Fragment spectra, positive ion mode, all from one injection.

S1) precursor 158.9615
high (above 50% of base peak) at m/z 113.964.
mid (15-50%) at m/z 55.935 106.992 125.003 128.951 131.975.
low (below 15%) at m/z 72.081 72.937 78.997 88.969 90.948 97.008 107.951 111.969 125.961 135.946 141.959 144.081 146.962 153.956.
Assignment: Likely inorganic or metal-containing ion. Observed at 1.4 min.

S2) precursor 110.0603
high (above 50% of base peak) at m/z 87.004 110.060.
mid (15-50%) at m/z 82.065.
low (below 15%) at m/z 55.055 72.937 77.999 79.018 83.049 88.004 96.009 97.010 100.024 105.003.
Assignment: Ion formula probably C6H8NO+. A better scan would help confirm this. Observed at 1.4 min.

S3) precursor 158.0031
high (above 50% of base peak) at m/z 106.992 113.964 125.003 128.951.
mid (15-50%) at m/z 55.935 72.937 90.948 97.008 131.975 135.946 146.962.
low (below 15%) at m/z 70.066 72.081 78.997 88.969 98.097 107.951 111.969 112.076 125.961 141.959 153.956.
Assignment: Likely inorganic or metal-containing ion. A better scan would help confirm this. Observed at 1.4 min.

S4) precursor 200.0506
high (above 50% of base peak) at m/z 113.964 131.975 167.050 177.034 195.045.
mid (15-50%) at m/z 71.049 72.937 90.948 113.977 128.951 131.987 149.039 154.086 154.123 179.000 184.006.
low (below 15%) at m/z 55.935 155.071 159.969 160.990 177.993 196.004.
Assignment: Mass differences fit C5H8 to 131.987. By mass alone: 155.071 C8H11O3+, 71.049 C4H7O+. Observed at 1.2 min.

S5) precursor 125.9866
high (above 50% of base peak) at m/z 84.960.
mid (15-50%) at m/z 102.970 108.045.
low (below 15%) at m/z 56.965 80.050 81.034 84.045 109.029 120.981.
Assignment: Reads as calcium adduct ion (CaC3H4NO2+). Observed at 1.1 min.

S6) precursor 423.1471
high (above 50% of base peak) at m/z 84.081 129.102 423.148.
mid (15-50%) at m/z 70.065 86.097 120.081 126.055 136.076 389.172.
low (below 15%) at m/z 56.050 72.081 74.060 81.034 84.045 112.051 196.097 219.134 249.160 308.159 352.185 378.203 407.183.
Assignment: By mass alone: 136.076 C8H10NO+, 129.102 C6H13N2O+, 126.055 C6H8NO2+, 120.081 C8H10N+, 112.051 C4H6N3O+, 86.097 C5H12N+, 84.081 C5H10N+, 84.045 C4H6NO+, 81.034 C5H5O+, 74.060 C3H8NO+, 72.081 C4H10N+, 70.065 C4H8N+, 56.050 C3H6N+. Possible markers: 136.076 (tyrosine immonium), 120.081 (phenylalanine immonium), 86.097 (leucine or isoleucine immonium). Tentative formulas, best first: C24H24ClN2O3+, score 0.09. Observed at 1.3 min.

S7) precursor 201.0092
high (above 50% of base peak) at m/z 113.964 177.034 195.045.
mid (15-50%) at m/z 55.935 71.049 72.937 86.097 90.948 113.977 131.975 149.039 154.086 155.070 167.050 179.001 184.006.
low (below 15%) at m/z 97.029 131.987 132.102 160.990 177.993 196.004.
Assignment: Reads as iron adduct ion (FeC7H10N2Na+). Observed at 1.2 min.

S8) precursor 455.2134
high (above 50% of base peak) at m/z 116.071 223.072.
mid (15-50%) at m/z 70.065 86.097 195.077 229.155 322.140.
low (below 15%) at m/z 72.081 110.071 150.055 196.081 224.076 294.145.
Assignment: By mass alone: 116.071 C5H10NO2+, 86.097 C5H12N+, 72.081 C4H10N+, 70.065 C4H8N+. Possible markers: 86.097 (leucine or isoleucine immonium), 70.065 (proline immonium). Observed at 1.1 min.

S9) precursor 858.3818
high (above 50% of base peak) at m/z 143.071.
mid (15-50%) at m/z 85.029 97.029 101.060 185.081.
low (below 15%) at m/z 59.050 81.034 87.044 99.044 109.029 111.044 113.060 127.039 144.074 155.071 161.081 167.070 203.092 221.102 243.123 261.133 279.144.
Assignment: Ion formula probably C33H64NO24+. Observed at 1.2 min.
Peaks: 59.050 = C3H7O+; 81.034 = C5H5O+; 85.029 = C4H5O2+; 87.044 = C4H7O2+; 97.029 = C5H5O2+; 101.060 = C5H9O2+; 111.044 = C6H7O2+; 113.060 = C6H9O2+; 127.039 = C6H7O3+; 143.071 = C7H11O3+; 161.081 = C7H13O4+; 167.070 = C9H11O3+; 185.081 = C9H13O4+; 203.092 = C9H15O5+; 243.123 = C12H19O5+; 261.133 = C12H21O6+; 279.144 = C12H23O7+

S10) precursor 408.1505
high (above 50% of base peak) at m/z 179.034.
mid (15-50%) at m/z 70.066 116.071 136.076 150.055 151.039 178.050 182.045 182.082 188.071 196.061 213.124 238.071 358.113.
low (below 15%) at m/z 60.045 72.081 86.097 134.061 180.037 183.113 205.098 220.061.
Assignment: C16H26NO11+; most likely C16H25NO11 as [M+H]+. No structure assigned. Observed at 1.1 min.
Peaks: 60.045 = C2H6NO+; 70.066 = C4H8N+; 72.081 = C4H10N+; 86.097 = C5H12N+; 116.071 = C5H10NO2+; 134.061 = C8H8NO+; 136.076 = C8H10NO+; 150.055 = C8H8NO2+; 151.039 = C8H7O3+; 178.050 = C9H8NO3+; 179.034 = C9H7O4+; 182.045 = C8H8NO4+; 182.082 = C9H12NO3+; 188.071 = C11H10NO2+; 196.061 = C9H10NO4+; 220.061 = C11H10NO4+; 358.113 = C15H20NO9+

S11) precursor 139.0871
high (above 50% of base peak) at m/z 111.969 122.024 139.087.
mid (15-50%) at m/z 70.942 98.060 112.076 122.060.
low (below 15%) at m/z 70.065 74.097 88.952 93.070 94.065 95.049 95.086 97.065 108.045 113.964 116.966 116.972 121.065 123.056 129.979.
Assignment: Ion formula probably C7H11N2O+. A better scan would help confirm this. Observed at 1.3 min.

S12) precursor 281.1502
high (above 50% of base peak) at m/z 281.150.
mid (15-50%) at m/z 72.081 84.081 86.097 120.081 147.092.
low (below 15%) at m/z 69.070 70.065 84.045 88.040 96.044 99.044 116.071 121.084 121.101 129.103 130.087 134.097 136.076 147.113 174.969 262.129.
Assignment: C14H21N2O4+; most likely C14H20N2O4 as [M+H]+. No structure assigned. Observed at 1.4 min.
Peaks: 69.070 = C5H9+; 70.065 = C4H8N+; 72.081 = C4H10N+; 84.045 = C4H6NO+; 84.081 = C5H10N+; 86.097 = C5H12N+; 88.040 = C3H6NO2+; 96.044 = C5H6NO+; 99.044 = C5H7O2+; 116.071 = C5H10NO2+; 120.081 = C8H10N+; 121.101 = C9H13+; 129.103 = C6H13N2O+; 130.087 = C6H12NO2+; 134.097 = C9H12N+; 136.076 = C8H10NO+; 147.092 = C9H11N2+; 147.113 = C6H15N2O2+; 281.150 = C14H21N2O4+ precursor

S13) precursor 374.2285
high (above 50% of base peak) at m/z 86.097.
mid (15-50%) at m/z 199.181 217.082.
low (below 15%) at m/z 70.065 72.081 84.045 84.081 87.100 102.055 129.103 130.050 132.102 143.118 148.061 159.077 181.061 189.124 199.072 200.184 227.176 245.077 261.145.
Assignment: C17H32N3O6+; most likely C17H31N3O6 as [M+H]+. No structure assigned. Observed at 1.1 min.
Peaks: 70.065 = C4H8N+; 72.081 = C4H10N+; 84.045 = C4H6NO+; 84.081 = C5H10N+; 86.097 = C5H12N+; 102.055 = C4H8NO2+; 129.103 = C6H13N2O+; 130.050 = C5H8NO3+; 132.102 = C6H14NO2+; 143.118 = C7H15N2O+; 148.061 = C5H10NO4+; 159.077 = C6H11N2O3+; 181.061 = C8H9N2O3+; 189.124 = C8H17N2O3+; 199.072 = C8H11N2O4+; 199.181 = C11H23N2O+; 217.082 = C8H13N2O5+; 227.176 = C12H23N2O2+; 245.077 = C9H13N2O6+; 261.145 = C11H21N2O5+
Possible structures for C17H31N3O6 [M+H]+ (probability): Leu-Leu-Glu, CC(C)CC(N)C(=O)NC(CC(C)C)C(=O)NC(CCC(=O)O)C(=O)O 11%; Ile-Leu-Glu, CCC(C)C(N)C(=O)NC(CC(C)C)C(=O)NC(CCC(=O)O)C(=O)O 6%; Ile-Ile-Glu, CCC(C)C(N)C(=O)NC(C(=O)NC(CCC(=O)O)C(=O)O)C(C)CC 4%; not listed 79%

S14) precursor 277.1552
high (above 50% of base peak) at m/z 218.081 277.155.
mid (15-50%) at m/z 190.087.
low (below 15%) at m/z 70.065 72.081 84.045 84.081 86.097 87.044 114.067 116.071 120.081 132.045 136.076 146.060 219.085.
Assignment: Ion formula probably C15H21N2O3+. Observed at 1.3 min.
Peaks: 70.065 = C4H8N+; 72.081 = C4H10N+; 86.097 = C5H12N+; 87.044 = C4H7O2+; 116.071 = C5H10NO2+; 132.045 = C8H6NO+; 136.076 = C8H10NO+; 146.060 = C9H8NO+; 190.087 = C11H12NO2+; 218.081 = C12H12NO3+; 277.155 = C15H21N2O3+ precursor
Possible structures for C15H21N2O3 [M]+ (probability): C[N+](C)(C)CCOC(=O)CC1C(=O)Nc2ccccc21 (in silico) 13%; not listed 87%

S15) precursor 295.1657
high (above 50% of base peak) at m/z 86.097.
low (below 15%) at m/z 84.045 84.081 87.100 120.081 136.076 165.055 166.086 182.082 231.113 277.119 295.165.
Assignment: Tentatively H-Leu-Tyr-OH, CC(C)CC(N)C(=O)NC(Cc1ccc(O)cc1)C(=O)O or a related isomer (C15H22N2O4, [M+H]+). Observed at 1.3 min.
Peaks: 84.045 = C4H6NO+; 86.097 = C5H12N+; 120.081 = C8H10N+; 136.076 = C8H10NO+; 165.055 = C9H9O3+; 166.086 = C9H12NO2+; 182.082 = C9H12NO3+; 231.113 = C13H15N2O2+; 295.165 = C15H23N2O4+ precursor
Possible structures for C15H22N2O4 [M+H]+ (probability): H-Leu-Tyr-OH, CC(C)CC(N)C(=O)NC(Cc1ccc(O)cc1)C(=O)O 55%; Ile-Tyr, CCC(C)C(N)C(=O)NC(Cc1ccc(O)cc1)C(=O)O 11%; not listed 34%

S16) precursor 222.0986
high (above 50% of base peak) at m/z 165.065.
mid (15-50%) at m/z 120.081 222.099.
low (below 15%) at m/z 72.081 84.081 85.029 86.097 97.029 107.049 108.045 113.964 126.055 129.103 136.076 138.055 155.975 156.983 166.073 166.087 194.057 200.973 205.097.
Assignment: Tentatively Isosepiapterin, CCC(=O)C1=Nc2c([nH]c(N)nc2=O)NC1 or a related isomer (C9H11N5O2, [M+H]+). Observed at 1.5 min.
Peaks: 84.081 = C5H10N+; 85.029 = C4H5O2+; 97.029 = C5H5O2+; 108.045 = C6H6NO+; 126.055 = C6H8NO2+; 138.055 = C7H8NO2+; 165.065 = C6H7N5O+•; 166.073 = C6H8N5O+; 222.099 = C9H12N5O2+ precursor
Possible structures (probability): Isosepiapterin, CCC(=O)C1=Nc2c([nH]c(N)nc2=O)NC1 as [M+H]+ 36%; Dihydrobiopterin, CC(O)C(O)C1=Nc2c([nH]c(N)nc2=O)NC1 as [M+H-H2O]+ 5%; not listed 59%

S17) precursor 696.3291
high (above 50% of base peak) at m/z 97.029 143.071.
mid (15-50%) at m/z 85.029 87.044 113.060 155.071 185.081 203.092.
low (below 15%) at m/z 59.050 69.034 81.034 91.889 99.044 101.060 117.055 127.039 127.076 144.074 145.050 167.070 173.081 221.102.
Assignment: C27H54NO19+; most likely C27H50O19 as [M+NH4]+. No structure assigned. Observed at 1.1 min.
Peaks: 59.050 = C3H7O+; 69.034 = C4H5O+; 81.034 = C5H5O+; 85.029 = C4H5O2+; 87.044 = C4H7O2+; 97.029 = C5H5O2+; 99.044 = C5H7O2+; 101.060 = C5H9O2+; 113.060 = C6H9O2+; 117.055 = C5H9O3+; 127.039 = C6H7O3+; 127.076 = C7H11O2+; 143.071 = C7H11O3+; 155.071 = C8H11O3+; 167.070 = C9H11O3+; 185.081 = C9H13O4+; 203.092 = C9H15O5+; 221.102 = C9H17O6+

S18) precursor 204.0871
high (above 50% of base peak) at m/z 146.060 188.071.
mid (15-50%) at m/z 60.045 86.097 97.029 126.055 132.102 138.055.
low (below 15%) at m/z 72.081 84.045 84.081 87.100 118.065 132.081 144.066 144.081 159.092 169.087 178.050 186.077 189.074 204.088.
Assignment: Ion formula probably C8H14NO5+. Observed at 1.4 min.
Peaks: 60.045 = C2H6NO+; 72.081 = C4H10N+; 84.045 = C4H6NO+; 84.081 = C5H10N+; 86.097 = C5H12N+; 97.029 = C5H5O2+; 126.055 = C6H8NO2+; 132.102 = C6H14NO2+; 138.055 = C7H8NO2+; 144.066 = C6H10NO3+; 186.077 = C8H12NO4+; 204.088 = C8H14NO5+ precursor
Possible structures for C8H15NO6 [M+H-H2O]+ (probability): N-acetylglucosamine, CC(=O)NC1C(O)OC(CO)C(O)C1O 11%; N-Acetyl-glucopyranosylamine, CC(=O)NC1OC(CO)C(O)C(O)C1O 7%; not listed 82%

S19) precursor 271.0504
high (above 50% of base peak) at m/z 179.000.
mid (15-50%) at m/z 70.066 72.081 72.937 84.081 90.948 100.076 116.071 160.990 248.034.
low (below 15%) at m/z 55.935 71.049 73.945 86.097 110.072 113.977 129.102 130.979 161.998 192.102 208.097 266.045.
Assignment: Reads as iron adduct ion (FeC10H17NO4+). Observed at 1.2 min.

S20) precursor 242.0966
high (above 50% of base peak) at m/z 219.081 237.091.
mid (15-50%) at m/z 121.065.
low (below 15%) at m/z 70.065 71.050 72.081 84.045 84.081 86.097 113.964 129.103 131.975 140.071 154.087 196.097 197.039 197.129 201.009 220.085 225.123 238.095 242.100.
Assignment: By mass alone: 129.103 C6H13N2O+, 121.065 C8H9O+, 86.097 C5H12N+, 84.081 C5H10N+, 84.045 C4H6NO+, 72.081 C4H10N+, 70.065 C4H8N+. Observed at 1.2 min.

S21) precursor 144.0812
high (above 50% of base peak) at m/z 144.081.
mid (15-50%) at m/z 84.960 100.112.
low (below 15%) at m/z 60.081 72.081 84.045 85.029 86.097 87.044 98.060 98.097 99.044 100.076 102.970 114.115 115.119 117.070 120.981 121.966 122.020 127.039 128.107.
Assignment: Ion formula probably C10H10N+. This spectrum alone may not be enough to confirm it. Observed at 1.3 min.

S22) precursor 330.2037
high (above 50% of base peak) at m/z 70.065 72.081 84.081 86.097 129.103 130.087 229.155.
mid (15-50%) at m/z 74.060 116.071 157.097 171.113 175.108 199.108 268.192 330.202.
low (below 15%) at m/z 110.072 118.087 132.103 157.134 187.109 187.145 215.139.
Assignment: C15H28N3O5+; most likely C15H27N3O5 as [M+H]+. No structure assigned. Observed at 1.4 min.
Peaks: 70.065 = C4H8N+; 72.081 = C4H10N+; 74.060 = C3H8NO+; 84.081 = C5H10N+; 86.097 = C5H12N+; 110.072 = C5H8N3+; 116.071 = C5H10NO2+; 118.087 = C5H12NO2+; 129.103 = C6H13N2O+; 130.087 = C6H12NO2+; 132.103 = C6H14NO2+; 157.097 = C7H13N2O2+; 157.134 = C8H17N2O+; 171.113 = C8H15N2O2+; 175.108 = C7H15N2O3+; 187.109 = C8H15N2O3+; 187.145 = C9H19N2O2+; 199.108 = C9H15N2O3+; 215.139 = C10H19N2O3+; 229.155 = C11H21N2O3+; 330.202 = C15H28N3O5+ precursor

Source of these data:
Source: Homo sapiens
Instrument: Q Exactive
Preparation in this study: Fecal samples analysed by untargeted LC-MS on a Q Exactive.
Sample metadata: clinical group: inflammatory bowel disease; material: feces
Title: IBD Stool Samples Metabolomics
Accession: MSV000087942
